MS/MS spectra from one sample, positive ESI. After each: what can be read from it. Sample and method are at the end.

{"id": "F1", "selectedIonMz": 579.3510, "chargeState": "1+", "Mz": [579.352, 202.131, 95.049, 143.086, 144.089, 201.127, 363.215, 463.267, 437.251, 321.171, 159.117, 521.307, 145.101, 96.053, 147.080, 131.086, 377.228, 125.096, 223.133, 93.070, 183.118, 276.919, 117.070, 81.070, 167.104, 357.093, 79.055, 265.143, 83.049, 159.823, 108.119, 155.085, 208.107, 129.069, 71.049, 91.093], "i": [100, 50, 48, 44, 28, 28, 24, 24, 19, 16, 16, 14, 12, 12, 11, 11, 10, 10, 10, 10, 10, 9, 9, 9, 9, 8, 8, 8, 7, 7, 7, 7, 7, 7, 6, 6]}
Fragments with one fitting formula: 159.117 C12H15+, 155.085 C12H11+, 145.101 C11H13+, 143.086 C11H11+, 125.096 C8H13O+, 117.070 C9H9+, 95.049 C6H7O+, 93.070 C7H9+, 83.049 C5H7O+, 81.070 C6H9+, 79.055 C6H7+, 71.049 C4H7O+. No confident formula. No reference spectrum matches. RT 246 s.

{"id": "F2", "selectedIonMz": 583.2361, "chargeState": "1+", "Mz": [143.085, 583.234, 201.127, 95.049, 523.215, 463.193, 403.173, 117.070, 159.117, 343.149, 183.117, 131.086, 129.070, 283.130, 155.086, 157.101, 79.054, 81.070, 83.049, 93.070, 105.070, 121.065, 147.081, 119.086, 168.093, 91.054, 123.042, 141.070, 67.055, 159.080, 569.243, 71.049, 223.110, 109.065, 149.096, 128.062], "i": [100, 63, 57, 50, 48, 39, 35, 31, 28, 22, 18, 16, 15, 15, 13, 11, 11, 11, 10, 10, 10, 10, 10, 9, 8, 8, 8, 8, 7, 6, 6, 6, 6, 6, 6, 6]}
Best ion formula, uncertain: C26H40NaO13+. RT 246 s.
Peaks: m/z 67.055 C5H7+ | m/z 71.049 C4H7O+ | m/z 79.054 C6H7+ | m/z 81.070 C6H9+ | m/z 83.049 C5H7O+ | m/z 91.054 C7H7+ | m/z 93.070 C7H9+ | m/z 95.049 C6H7O+ | m/z 105.070 C8H9+ | m/z 109.065 C7H9O+ | m/z 117.070 C9H9+ | m/z 119.086 C9H11+ | m/z 121.065 C8H9O+ | m/z 123.042 C5H8NaO2+ | m/z 129.070 C10H9+ | m/z 131.086 C10H11+ | m/z 141.070 C11H9+ | m/z 143.085 C11H11+ | m/z 147.081 C10H11O+ | m/z 149.096 C10H13O+ | m/z 155.086 C12H11+ | m/z 157.101 C12H13+ | m/z 159.080 C11H11O+ | m/z 159.117 C12H15+ | m/z 183.117 C14H15+ | m/z 201.127 C14H17O+ | m/z 223.110 C14H16NaO+ | m/z 283.130 C16H20NaO3+ | m/z 403.173 C20H28NaO7+ | m/z 463.193 C22H32NaO9+ | m/z 523.215 C24H36NaO11+ loss of C2H4O2 | m/z 583.234 C26H40NaO13+ (precursor)

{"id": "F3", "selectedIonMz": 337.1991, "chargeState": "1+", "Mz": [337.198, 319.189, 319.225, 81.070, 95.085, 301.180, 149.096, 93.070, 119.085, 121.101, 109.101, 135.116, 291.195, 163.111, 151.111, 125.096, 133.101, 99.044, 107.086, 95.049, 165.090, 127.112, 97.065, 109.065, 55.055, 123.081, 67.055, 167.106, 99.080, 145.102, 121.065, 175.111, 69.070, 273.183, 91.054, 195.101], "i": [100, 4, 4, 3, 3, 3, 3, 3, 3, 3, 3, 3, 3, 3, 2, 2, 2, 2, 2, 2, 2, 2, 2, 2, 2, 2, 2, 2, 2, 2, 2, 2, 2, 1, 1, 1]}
Best ion formula, uncertain: C17H30NaO5+. A better scan would help confirm this. RT 252 s.
Peaks: m/z 55.055 C4H7+ | m/z 67.055 C5H7+ | m/z 69.070 C5H9+ | m/z 81.070 C6H9+ | m/z 91.054 C7H7+ | m/z 93.070 C7H9+ | m/z 95.049 C6H7O+ | m/z 95.085 C7H11+ | m/z 97.065 C6H9O+ | m/z 99.044 C5H7O2+ | m/z 99.080 C6H11O+ | m/z 107.086 C8H11+ | m/z 109.065 C7H9O+ | m/z 109.101 C8H13+ | m/z 119.085 C9H11+ | m/z 121.065 C8H9O+ | m/z 121.101 C9H13+ | m/z 123.081 C8H11O+ | m/z 125.096 C8H13O+ | m/z 127.112 C8H15O+ | m/z 133.101 C10H13+ | m/z 135.116 C10H15+ | m/z 145.102 C11H13+ | m/z 149.096 C10H13O+ | m/z 151.111 C10H15O+ | m/z 163.111 C11H15O+ | m/z 167.106 C10H15O2+ | m/z 175.111 C12H15O+ | m/z 195.101 C11H15O3+ | m/z 273.183 C16H26NaO2+ loss of CH2O2 + H2O | m/z 319.189 C17H28NaO4+ loss of H2O | m/z 337.198 C17H30NaO5+ (precursor)

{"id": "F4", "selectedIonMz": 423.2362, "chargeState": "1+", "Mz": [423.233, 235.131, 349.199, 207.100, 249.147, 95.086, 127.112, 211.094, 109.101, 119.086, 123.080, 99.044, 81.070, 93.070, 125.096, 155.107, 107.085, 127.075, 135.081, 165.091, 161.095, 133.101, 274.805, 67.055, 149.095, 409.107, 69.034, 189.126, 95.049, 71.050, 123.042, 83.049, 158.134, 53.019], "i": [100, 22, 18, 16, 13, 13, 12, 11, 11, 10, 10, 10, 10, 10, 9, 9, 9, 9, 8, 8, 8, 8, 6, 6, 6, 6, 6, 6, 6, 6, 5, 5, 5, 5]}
Likely formula C21H36O7 ([M+Na]+, ion C21H36NaO7+). A better scan would help confirm this. RT 245 s.
Peaks: m/z 67.055 C5H7+ | m/z 69.034 C4H5O+ | m/z 71.050 C4H7O+ | m/z 81.070 C6H9+ | m/z 83.049 C5H7O+ | m/z 93.070 C7H9+ | m/z 95.049 C6H7O+ | m/z 95.086 C7H11+ | m/z 99.044 C5H7O2+ | m/z 107.085 C8H11+ | m/z 109.101 C8H13+ | m/z 119.086 C9H11+ | m/z 123.042 C5H8NaO2+ | m/z 123.080 C8H11O+ | m/z 125.096 C8H13O+ | m/z 127.075 C7H11O2+ | m/z 127.112 C8H15O+ | m/z 133.101 C10H13+ | m/z 135.081 C9H11O+ | m/z 149.095 C10H13O+ | m/z 155.107 C9H15O2+ | m/z 161.095 C11H13O+ | m/z 165.091 C10H13O2+ | m/z 207.100 C10H16NaO3+ | m/z 211.094 C9H16NaO4+ | m/z 235.131 C12H20NaO3+ | m/z 249.147 C13H22NaO3+ | m/z 349.199 C18H30NaO5+ loss of C3H6O2 | m/z 423.233 C21H36NaO7+ (precursor)

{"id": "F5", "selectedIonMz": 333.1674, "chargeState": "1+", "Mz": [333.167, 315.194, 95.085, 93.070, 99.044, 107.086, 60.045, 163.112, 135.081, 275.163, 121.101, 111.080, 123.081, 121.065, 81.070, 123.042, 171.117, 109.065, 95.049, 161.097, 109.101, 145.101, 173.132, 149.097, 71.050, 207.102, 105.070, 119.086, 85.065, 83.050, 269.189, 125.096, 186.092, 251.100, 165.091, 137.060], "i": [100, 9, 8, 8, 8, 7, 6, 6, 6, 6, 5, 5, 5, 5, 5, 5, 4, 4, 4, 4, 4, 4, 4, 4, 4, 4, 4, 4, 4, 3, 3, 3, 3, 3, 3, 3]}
Best ion formula, uncertain: C17H26NaO5+. A better scan would help confirm this. RT 246 s.
Peaks: m/z 71.050 C4H7O+ | m/z 81.070 C6H9+ | m/z 83.050 C5H7O+ | m/z 85.065 C5H9O+ | m/z 93.070 C7H9+ | m/z 95.049 C6H7O+ | m/z 95.085 C7H11+ | m/z 99.044 C5H7O2+ | m/z 105.070 C8H9+ | m/z 107.086 C8H11+ | m/z 109.065 C7H9O+ | m/z 109.101 C8H13+ | m/z 111.080 C7H11O+ | m/z 119.086 C9H11+ | m/z 121.065 C8H9O+ | m/z 121.101 C9H13+ | m/z 123.042 C5H8NaO2+ | m/z 123.081 C8H11O+ | m/z 125.096 C8H13O+ | m/z 135.081 C9H11O+ | m/z 137.060 C8H9O2+ | m/z 145.101 C11H13+ | m/z 161.097 C11H13O+ | m/z 163.112 C11H15O+ | m/z 165.091 C10H13O2+ | m/z 171.117 C13H15+ | m/z 173.132 C13H17+ | m/z 207.102 C12H15O3+ | m/z 275.163 C15H24NaO3+ loss of C2H2O2 | m/z 333.167 C17H26NaO5+ (precursor)

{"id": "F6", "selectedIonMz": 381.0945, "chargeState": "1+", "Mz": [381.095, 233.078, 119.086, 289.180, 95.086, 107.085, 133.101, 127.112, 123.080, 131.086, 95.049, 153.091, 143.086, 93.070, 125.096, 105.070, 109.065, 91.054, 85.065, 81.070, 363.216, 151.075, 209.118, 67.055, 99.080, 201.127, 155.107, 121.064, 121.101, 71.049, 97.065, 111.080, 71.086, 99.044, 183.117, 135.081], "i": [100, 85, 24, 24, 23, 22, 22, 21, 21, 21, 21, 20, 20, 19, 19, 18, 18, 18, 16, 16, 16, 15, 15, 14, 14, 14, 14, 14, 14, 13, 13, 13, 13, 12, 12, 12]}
Likely formula C19H18O7 ([M+Na]+, ion C19H18NaO7+). A better scan would help confirm this. RT 249 s.
Peaks: m/z 67.055 C5H7+ | m/z 71.049 C4H7O+ | m/z 71.086 C5H11+ | m/z 81.070 C6H9+ | m/z 85.065 C5H9O+ | m/z 91.054 C7H7+ | m/z 93.070 C7H9+ | m/z 95.049 C6H7O+ | m/z 95.086 C7H11+ | m/z 97.065 C6H9O+ | m/z 99.044 C5H7O2+ | m/z 99.080 C6H11O+ | m/z 105.070 C8H9+ | m/z 107.085 C8H11+ | m/z 109.065 C7H9O+ | m/z 111.080 C7H11O+ | m/z 119.086 C9H11+ | m/z 121.064 C8H9O+ | m/z 121.101 C9H13+ | m/z 123.080 C8H11O+ | m/z 125.096 C8H13O+ | m/z 131.086 C10H11+ | m/z 133.101 C10H13+ | m/z 135.081 C9H11O+ | m/z 143.086 C11H11+ | m/z 151.075 C9H11O2+ | m/z 153.091 C9H13O2+ | m/z 183.117 C14H15+ | m/z 233.078 C11H14NaO4+ | m/z 381.095 C19H18NaO7+ (precursor)

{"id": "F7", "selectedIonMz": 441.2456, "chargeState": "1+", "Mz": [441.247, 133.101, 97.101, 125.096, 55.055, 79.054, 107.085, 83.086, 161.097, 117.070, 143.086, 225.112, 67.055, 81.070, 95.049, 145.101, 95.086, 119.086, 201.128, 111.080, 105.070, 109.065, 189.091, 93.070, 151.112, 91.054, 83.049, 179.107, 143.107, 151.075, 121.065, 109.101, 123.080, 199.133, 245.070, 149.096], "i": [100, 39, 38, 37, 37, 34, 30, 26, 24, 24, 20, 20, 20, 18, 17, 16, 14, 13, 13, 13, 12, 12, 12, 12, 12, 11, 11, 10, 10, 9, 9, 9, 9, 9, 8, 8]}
Best ion formula, uncertain: C21H38NaO8+. Another ion of the same compound would help confirm this. RT 242 s.
Peaks: m/z 55.055 C4H7+ | m/z 67.055 C5H7+ | m/z 79.054 C6H7+ | m/z 81.070 C6H9+ | m/z 83.049 C5H7O+ | m/z 83.086 C6H11+ | m/z 91.054 C7H7+ | m/z 93.070 C7H9+ | m/z 95.049 C6H7O+ | m/z 95.086 C7H11+ | m/z 97.101 C7H13+ | m/z 105.070 C8H9+ | m/z 107.085 C8H11+ | m/z 109.065 C7H9O+ | m/z 109.101 C8H13+ | m/z 111.080 C7H11O+ | m/z 117.070 C9H9+ | m/z 119.086 C9H11+ | m/z 121.065 C8H9O+ | m/z 123.080 C8H11O+ | m/z 125.096 C8H13O+ | m/z 133.101 C10H13+ | m/z 143.086 C11H11+ | m/z 143.107 C8H15O2+ | m/z 145.101 C11H13+ | m/z 149.096 C10H13O+ | m/z 151.075 C9H11O2+ | m/z 151.112 C10H15O+ | m/z 161.097 C11H13O+ | m/z 179.107 C11H15O2+ | m/z 189.091 C12H13O2+ | m/z 199.133 C11H19O3+ | m/z 201.128 C14H17O+ | m/z 225.112 C12H17O4+ | m/z 441.247 C21H38NaO8+ (precursor)

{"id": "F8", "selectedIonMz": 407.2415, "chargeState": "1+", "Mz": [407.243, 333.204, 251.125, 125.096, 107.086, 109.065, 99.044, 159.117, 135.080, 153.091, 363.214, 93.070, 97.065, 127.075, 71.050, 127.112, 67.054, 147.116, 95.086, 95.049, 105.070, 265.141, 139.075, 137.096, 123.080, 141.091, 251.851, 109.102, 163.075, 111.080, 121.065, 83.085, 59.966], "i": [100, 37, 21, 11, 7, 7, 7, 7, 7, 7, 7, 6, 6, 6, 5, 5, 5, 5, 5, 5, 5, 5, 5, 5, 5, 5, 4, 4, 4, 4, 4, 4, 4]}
Fragments with one fitting formula: 159.117 C12H15+, 153.091 C9H13O2+, 141.091 C8H13O2+, 139.075 C8H11O2+, 137.096 C9H13O+, 135.080 C9H11O+, 127.112 C8H15O+, 125.096 C8H13O+, 121.065 C8H9O+, 111.080 C7H11O+, 109.102 C8H13+, 109.065 C7H9O+, 107.086 C8H11+, 105.070 C8H9+, 99.044 C5H7O2+, 97.065 C6H9O+, 95.086 C7H11+, 95.049 C6H7O+, 93.070 C7H9+, 83.085 C6H11+, 71.050 C4H7O+, 67.054 C5H7+. No confident formula. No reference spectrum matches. RT 248 s.

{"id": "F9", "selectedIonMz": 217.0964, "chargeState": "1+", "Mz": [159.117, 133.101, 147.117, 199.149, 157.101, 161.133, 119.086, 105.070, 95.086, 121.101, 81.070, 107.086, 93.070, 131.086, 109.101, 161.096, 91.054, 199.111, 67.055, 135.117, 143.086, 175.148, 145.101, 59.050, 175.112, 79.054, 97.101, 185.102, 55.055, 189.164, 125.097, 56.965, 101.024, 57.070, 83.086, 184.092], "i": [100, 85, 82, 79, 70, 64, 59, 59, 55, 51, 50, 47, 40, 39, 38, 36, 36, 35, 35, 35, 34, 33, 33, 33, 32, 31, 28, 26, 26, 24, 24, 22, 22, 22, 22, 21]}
Fragments with one fitting formula: 161.096 C11H13O+, 145.101 C11H13+, 143.086 C11H11+, 133.101 C10H13+, 131.086 C10H11+, 121.101 C9H13+, 119.086 C9H11+, 109.101 C8H13+, 107.086 C8H11+, 105.070 C8H9+, 97.101 C7H13+, 95.086 C7H11+, 93.070 C7H9+, 91.054 C7H7+, 83.086 C6H11+, 81.070 C6H9+, 79.054 C6H7+, 67.055 C5H7+, 59.050 C3H7O+, 57.070 C4H9+. Possible markers: 91.054 (benzyl or tropylium). No confident formula. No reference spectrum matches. RT 246 s.

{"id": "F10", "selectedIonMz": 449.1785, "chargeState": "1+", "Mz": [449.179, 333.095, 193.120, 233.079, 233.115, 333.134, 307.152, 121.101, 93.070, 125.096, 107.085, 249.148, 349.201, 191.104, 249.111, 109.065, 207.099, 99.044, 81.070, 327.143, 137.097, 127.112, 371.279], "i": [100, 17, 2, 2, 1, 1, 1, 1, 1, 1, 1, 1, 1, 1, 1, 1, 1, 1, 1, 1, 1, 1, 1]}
Best ion formula, uncertain: C21H30NaO9+. RT 247 s.
Peaks: m/z 93.070 C7H9+ | m/z 107.085 C8H11+ | m/z 121.101 C9H13+ | m/z 125.096 C8H13O+ | m/z 193.120 C10H18NaO2+ | m/z 233.079 C11H14NaO4+ | m/z 233.115 C12H18NaO3+ | m/z 249.148 C15H21O3+ | m/z 307.152 C15H24NaO5+ | m/z 333.095 C15H18NaO7+ | m/z 333.134 C18H21O6+ | m/z 449.179 C21H30NaO9+ (precursor)

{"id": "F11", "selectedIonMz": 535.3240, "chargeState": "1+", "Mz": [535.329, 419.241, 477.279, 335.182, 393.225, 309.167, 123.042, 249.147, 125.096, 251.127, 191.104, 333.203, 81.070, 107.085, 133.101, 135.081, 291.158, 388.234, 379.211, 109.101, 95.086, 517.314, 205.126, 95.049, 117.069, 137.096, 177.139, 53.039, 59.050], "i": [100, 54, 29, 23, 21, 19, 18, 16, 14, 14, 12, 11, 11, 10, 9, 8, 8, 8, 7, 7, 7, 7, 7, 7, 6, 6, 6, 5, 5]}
Mass differences fit H2O to 517.314. Fragments with one fitting formula: 137.096 C9H13O+, 135.081 C9H11O+, 133.101 C10H13+, 125.096 C8H13O+, 109.101 C8H13+, 107.085 C8H11+, 95.086 C7H11+, 95.049 C6H7O+, 81.070 C6H9+, 59.050 C3H7O+. No confident formula. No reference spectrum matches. RT 253 s.

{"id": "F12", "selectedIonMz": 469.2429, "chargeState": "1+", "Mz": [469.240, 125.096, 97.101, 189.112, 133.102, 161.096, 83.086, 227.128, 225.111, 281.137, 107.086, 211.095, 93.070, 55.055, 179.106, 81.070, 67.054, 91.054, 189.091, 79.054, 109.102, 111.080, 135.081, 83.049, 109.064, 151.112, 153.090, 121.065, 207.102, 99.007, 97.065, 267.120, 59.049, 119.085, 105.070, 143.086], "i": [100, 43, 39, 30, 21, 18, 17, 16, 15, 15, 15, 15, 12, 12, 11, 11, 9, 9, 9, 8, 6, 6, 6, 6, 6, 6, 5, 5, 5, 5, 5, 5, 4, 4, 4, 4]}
Fragments with one fitting formula: 151.112 C10H15O+, 135.081 C9H11O+, 133.102 C10H13+, 125.096 C8H13O+, 121.065 C8H9O+, 119.085 C9H11+, 111.080 C7H11O+, 109.102 C8H13+, 109.064 C7H9O+, 107.086 C8H11+, 105.070 C8H9+, 99.007 C4H3O3+, 97.101 C7H13+, 97.065 C6H9O+, 93.070 C7H9+, 91.054 C7H7+, 83.086 C6H11+, 83.049 C5H7O+, 81.070 C6H9+, 79.054 C6H7+, 67.054 C5H7+, 59.049 C3H7O+, 55.055 C4H7+. Possible markers: 91.054 (benzyl or tropylium). No confident formula. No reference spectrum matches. RT 247 s.

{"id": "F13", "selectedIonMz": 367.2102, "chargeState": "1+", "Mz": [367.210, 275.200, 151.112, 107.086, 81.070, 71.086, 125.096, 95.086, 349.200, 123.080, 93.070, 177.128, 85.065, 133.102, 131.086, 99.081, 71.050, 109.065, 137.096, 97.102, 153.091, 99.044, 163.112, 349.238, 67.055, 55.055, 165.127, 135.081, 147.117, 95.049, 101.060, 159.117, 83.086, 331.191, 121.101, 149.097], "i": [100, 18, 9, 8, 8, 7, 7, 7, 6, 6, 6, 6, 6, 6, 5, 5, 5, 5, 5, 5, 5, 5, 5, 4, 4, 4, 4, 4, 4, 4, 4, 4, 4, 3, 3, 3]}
Mass differences fit H2O to 349.200. Ranked ion formulas (unconfirmed): C20H31O6+ 0.72. If C20H31O6+: peaks explained: 331.191 C20H27O4+, 275.200 C18H27O2+, 177.128 C12H17O+, 165.127 C11H17O+, 163.112 C11H15O+, 159.117 C12H15+, 153.091 C9H13O2+, 151.112 C10H15O+, 149.097 C10H13O+, 147.117 C11H15+, 137.096 C9H13O+, 135.081 C9H11O+, 133.102 C10H13+, 131.086 C10H11+, 125.096 C8H13O+, 123.080 C8H11O+, 121.101 C9H13+, 109.065 C7H9O+, 107.086 C8H11+, 101.060 C5H9O2+, 99.081 C6H11O+, 99.044 C5H7O2+, 97.102 C7H13+, 95.086 C7H11+, 95.049 C6H7O+, 93.070 C7H9+, 85.065 C5H9O+, 83.086 C6H11+, 81.070 C6H9+, 71.086 C5H11+, 71.050 C4H7O+, 67.055 C5H7+, 55.055 C4H7+. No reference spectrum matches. RT 250 s.

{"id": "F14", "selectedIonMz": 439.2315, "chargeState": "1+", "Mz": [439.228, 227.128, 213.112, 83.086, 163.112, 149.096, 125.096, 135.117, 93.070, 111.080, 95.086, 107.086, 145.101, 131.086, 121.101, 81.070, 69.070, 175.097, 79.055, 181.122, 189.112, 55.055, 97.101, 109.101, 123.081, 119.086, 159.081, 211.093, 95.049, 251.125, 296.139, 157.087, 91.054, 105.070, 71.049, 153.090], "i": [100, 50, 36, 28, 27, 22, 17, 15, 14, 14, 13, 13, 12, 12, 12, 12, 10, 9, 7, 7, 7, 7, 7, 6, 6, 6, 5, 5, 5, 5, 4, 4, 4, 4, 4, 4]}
Fragments with one fitting formula: 163.112 C11H15O+, 149.096 C10H13O+, 145.101 C11H13+, 135.117 C10H15+, 131.086 C10H11+, 125.096 C8H13O+, 123.081 C8H11O+, 121.101 C9H13+, 119.086 C9H11+, 111.080 C7H11O+, 109.101 C8H13+, 107.086 C8H11+, 105.070 C8H9+, 97.101 C7H13+, 95.086 C7H11+, 95.049 C6H7O+, 93.070 C7H9+, 91.054 C7H7+, 83.086 C6H11+, 81.070 C6H9+, 79.055 C6H7+, 71.049 C4H7O+, 69.070 C5H9+. Ranked ion formulas (unconfirmed): C23H35O8+ 0.38. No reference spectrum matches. RT 248 s.

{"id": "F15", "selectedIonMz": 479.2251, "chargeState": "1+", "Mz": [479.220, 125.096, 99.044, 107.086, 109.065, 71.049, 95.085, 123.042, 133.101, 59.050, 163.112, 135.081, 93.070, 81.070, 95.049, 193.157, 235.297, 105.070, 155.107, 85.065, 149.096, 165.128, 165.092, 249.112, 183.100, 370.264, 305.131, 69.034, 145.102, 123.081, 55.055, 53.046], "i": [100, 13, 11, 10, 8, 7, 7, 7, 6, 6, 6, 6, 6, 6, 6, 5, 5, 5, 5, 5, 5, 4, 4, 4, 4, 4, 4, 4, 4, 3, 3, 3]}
Fragments with one fitting formula: 165.128 C11H17O+, 163.112 C11H15O+, 155.107 C9H15O2+, 149.096 C10H13O+, 145.102 C11H13+, 135.081 C9H11O+, 133.101 C10H13+, 125.096 C8H13O+, 123.081 C8H11O+, 109.065 C7H9O+, 107.086 C8H11+, 105.070 C8H9+, 99.044 C5H7O2+, 95.085 C7H11+, 95.049 C6H7O+, 93.070 C7H9+, 85.065 C5H9O+, 81.070 C6H9+, 71.049 C4H7O+, 59.050 C3H7O+. No confident formula. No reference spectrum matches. RT 249 s.

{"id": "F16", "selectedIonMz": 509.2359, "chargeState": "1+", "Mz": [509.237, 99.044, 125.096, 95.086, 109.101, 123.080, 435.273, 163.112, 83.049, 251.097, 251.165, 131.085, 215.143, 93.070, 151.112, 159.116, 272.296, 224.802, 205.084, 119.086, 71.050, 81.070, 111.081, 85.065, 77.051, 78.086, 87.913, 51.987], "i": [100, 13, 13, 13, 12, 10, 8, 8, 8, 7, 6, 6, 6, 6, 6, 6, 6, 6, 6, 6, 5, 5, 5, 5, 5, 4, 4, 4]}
Best ion formula, uncertain: C26H37O10+. A better scan would help confirm this. RT 250 s.
Peaks: m/z 71.050 C4H7O+ | m/z 81.070 C6H9+ | m/z 83.049 C5H7O+ | m/z 85.065 C5H9O+ | m/z 93.070 C7H9+ | m/z 95.086 C7H11+ | m/z 99.044 C5H7O2+ | m/z 109.101 C8H13+ | m/z 111.081 C7H11O+ | m/z 119.086 C9H11+ | m/z 123.080 C8H11O+ | m/z 125.096 C8H13O+ | m/z 131.085 C10H11+ | m/z 151.112 C10H15O+ | m/z 159.116 C12H15+ | m/z 163.112 C11H15O+ | m/z 215.143 C15H19O+ | m/z 251.165 C15H23O3+ | m/z 509.237 C26H37O10+ (precursor)

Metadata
Organism: Homo sapiens
Instrument: Q Exactive
Preparation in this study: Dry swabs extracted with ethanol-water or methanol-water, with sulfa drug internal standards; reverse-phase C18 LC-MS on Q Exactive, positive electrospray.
Sample metadata: method: C18 reverse phase, positive ESI, Q Exactive; material: nasal cavity swab; time: day 31; clinical group: Staphylococcus aureus device infection; extract: ethanol-water (1:1); treatment: bacteriophage therapy with antibiotics
Project: Bacteriophage
